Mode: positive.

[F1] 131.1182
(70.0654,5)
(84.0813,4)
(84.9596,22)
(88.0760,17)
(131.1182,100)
The ion is C6H15N2O+. Retention 1.1 min.
Annotated peaks: 70.0654 C4H8N+ (C2H7NO lost); 84.0813 C5H10N+ (CH5NO lost); 88.0760 C4H10NO+ (C2H5N lost); 131.1182 precursor

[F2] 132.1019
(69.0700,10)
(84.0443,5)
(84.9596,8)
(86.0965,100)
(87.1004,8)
Tentatively Leucine, CC(C)CC(N)C(=O)O or a related isomer (C6H13NO2, [M+H]+). Retention 1.8 min.
Structure candidates for C6H13NO2 [M+H]+, most likely first: Leucine, CC(C)CC(N)C(=O)O, p=0.55; Isoleucine, CCC(C)C(N)C(=O)O, p=0.08; none of these, p=0.37
Annotated peaks: 69.0700 C5H9+ (CH5NO2 lost); 84.0443 C4H6NO+ (C2H8O lost); 86.0965 C5H12N+ (CH2O2 lost)

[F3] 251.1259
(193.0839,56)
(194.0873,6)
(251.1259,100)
Ion C12H20NaO4+, likely [M+Na]+ of C12H20O4; structure open. Retention 7.6 min.
Annotated peaks: 193.0839 C9H14NaO3+ (C3H6O lost); 251.1259 precursor

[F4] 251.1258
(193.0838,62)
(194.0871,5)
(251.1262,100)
Ion C12H20NaO4+, likely [M+Na]+ of C12H20O4; structure open. Retention 7.6 min.
Annotated peaks: 193.0838 C9H14NaO3+ (C3H6O lost); 251.1262 precursor

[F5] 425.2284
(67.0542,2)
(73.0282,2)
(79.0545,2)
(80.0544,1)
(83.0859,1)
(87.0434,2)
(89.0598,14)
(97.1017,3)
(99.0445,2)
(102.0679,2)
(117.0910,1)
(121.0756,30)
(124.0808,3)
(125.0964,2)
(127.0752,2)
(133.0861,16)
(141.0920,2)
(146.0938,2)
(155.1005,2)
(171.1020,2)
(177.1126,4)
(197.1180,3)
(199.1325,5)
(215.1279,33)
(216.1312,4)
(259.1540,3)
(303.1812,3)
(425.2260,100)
Low-mass fragments fit 171.1020 C9H15O3+, 125.0964 C8H13O+, 121.0756 C7H9N2+, 99.0445 C5H7O2+, 97.1017 C7H13+, 89.0598 C4H9O2+, 79.0545 C6H7+, 73.0282 C3H5O2+. Commonly read as 89.0598 (polyethylene glycol unit), though other structures fit. Formula candidates: C21H33N2O7+ (89% of fragment height). Retention 11.6 min.

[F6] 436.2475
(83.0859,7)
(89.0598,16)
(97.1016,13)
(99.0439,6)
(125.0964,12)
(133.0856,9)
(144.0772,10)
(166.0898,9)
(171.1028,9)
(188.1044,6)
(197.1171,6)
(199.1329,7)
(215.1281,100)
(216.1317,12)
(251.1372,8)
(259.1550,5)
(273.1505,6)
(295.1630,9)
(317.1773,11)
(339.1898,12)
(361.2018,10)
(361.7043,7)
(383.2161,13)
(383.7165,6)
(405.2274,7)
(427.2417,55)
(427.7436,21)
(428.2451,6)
Low-mass fragments fit 171.1028 C9H15O3+, 125.0964 C8H13O+, 97.1016 C7H13+, 89.0598 C4H9O2+, 83.0859 C6H11+. Commonly read as 89.0598 (polyethylene glycol unit), though other structures fit. Retention 11.6 min.

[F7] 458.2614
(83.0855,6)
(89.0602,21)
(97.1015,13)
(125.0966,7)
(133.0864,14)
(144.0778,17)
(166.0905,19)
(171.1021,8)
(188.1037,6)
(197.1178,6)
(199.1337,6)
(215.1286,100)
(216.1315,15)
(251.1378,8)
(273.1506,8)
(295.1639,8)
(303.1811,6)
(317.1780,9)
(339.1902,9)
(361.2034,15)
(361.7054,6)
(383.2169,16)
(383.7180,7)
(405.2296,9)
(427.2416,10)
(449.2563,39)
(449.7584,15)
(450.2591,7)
Low-mass fragments fit 171.1021 C9H15O3+, 133.0864 C6H13O3+, 125.0966 C8H13O+, 97.1015 C7H13+, 89.0602 C4H9O2+, 83.0855 C6H11+. Commonly read as 89.0602 (polyethylene glycol unit), though other structures fit. Retention 11.7 min.

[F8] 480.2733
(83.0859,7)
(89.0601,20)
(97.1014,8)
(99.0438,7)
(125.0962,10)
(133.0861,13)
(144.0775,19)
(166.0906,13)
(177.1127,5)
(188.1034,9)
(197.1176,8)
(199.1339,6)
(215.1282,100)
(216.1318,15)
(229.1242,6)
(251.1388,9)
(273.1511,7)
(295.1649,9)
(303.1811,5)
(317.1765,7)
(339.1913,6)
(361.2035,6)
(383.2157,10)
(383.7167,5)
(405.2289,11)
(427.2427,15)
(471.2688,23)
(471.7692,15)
Low-mass fragments fit 97.1014 C7H13+, 89.0601 C4H9O2+, 83.0859 C6H11+. Commonly read as 89.0601 (polyethylene glycol unit), though other structures fit. Retention 11.7 min.

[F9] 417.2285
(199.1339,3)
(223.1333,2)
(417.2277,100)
Tentative composition C24H33O6+. Retention 12.0 min.
Annotated peaks: 199.1339 C11H19O3+; 223.1333 C13H19O3+; 417.2277 precursor

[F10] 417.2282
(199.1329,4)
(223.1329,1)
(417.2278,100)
Tentative composition C24H33O6+. Retention 12.0 min.
Annotated peaks: 199.1329 C11H19O3+; 223.1329 C13H19O3+; 417.2278 precursor

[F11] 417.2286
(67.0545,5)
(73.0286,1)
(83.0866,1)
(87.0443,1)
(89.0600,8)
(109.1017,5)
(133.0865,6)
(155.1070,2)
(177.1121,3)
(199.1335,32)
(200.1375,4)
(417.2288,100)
Tentative composition C24H33O6+. A better scan would help confirm this. Retention 12.1 min.
Annotated peaks: 67.0545 C5H7+; 109.1017 C8H13+; 155.1070 C9H15O2+; 199.1335 C11H19O3+; 417.2288 precursor

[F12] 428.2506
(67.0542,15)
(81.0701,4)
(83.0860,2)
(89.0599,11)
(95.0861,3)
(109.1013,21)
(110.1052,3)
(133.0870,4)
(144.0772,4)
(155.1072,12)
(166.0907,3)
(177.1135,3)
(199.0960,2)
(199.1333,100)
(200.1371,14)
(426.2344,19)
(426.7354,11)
Low-mass fragments fit 155.1072 C9H15O2+, 109.1013 C8H13+, 89.0599 C4H9O2+, 67.0542 C5H7+. Retention 12.2 min.

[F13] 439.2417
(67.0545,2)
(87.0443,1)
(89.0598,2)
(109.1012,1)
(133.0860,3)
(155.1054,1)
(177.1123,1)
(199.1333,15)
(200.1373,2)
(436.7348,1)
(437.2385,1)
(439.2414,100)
Low-mass fragments fit 109.1012 C8H13+, 89.0598 C4H9O2+, 67.0545 C5H7+. Retention 12.2 min.

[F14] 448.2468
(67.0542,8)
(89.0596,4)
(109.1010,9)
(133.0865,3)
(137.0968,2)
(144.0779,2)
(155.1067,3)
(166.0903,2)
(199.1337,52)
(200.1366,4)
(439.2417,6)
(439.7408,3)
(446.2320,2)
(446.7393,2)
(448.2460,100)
Low-mass fragments fit 133.0865 C6H13O3+, 109.1010 C8H13+, 89.0596 C4H9O2+, 67.0542 C5H7+. Formula candidates: C28H34NO4+ (72% of fragment height). Retention 12.2 min.

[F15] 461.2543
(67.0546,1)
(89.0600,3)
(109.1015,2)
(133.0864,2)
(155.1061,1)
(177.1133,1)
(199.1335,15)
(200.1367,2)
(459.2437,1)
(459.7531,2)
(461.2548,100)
Formula candidates: C26H37O7+ (74% of fragment height). If right, neutral C26H36O7, [M+H]+. Under C26H37O7+: fragments: 199.1335 C11H19O3+, 155.1061 C9H15O2+, 109.1015 C8H13+, 67.0546 C5H7+. Retention 12.3 min.

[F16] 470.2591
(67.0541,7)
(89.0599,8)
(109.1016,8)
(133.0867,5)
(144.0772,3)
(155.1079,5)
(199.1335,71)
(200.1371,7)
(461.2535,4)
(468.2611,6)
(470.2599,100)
Low-mass fragments fit 133.0867 C6H13O3+, 109.1016 C8H13+, 89.0599 C4H9O2+, 67.0541 C5H7+. Retention 12.3 min.

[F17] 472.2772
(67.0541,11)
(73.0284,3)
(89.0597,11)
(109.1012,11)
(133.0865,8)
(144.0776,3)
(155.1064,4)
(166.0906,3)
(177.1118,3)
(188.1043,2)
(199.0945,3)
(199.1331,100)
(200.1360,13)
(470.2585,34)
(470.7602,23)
Low-mass fragments fit 133.0865 C6H13O3+, 109.1012 C8H13+, 89.0597 C4H9O2+, 67.0541 C5H7+. Formula candidates: C20H42NO11+ (76% of fragment height). Retention 12.3 min.

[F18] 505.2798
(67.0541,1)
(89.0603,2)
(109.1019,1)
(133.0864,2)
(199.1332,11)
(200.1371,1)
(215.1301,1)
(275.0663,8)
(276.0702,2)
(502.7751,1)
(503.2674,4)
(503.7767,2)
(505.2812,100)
Low-mass fragments fit 133.0864 C6H13O3+, 109.1019 C8H13+, 89.0603 C4H9O2+, 67.0541 C5H7+. Retention 12.4 min.

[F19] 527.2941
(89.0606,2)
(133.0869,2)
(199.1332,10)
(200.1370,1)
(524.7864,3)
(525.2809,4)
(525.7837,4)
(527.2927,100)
Low-mass fragments fit 133.0869 C6H13O3+, 89.0606 C4H9O2+. Commonly read as 89.0606 (polyethylene glycol unit), though other structures fit. Retention 12.4 min.

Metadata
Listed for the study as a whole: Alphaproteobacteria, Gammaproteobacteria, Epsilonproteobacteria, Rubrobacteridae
Acquired on: maXis
Extract: acetone extract of biomass
Material: bacterial cells
Method: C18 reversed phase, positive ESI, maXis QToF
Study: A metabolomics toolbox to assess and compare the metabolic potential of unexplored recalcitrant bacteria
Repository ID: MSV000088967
